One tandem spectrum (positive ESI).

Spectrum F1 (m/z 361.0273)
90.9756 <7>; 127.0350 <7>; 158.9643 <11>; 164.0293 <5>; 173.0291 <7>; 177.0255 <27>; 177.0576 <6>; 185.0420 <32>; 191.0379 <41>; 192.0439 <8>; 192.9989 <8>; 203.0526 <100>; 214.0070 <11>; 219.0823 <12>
Likely inorganic or metal-containing ion. This scan alone may not settle the call. Eluted at 0.2 min.

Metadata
Source given for the study: food metagenome
Instrument: maXis
Study design: A broad survey of food and beverage samples (plant, animal, fungal, complex foods and drinks) profiled by untargeted LC-MS/MS after a standard ethanol extraction. The design is a reference catalogue of many food types rather than a controlled intervention.
Method: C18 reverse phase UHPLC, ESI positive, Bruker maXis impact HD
Food category: food_source_plant
Material: Spinach_raw
Setting: solid material, frozen
Extract: ethanol-water (19:1)
Title: GFOP - Food - Beverage - Data set 1
Keywords: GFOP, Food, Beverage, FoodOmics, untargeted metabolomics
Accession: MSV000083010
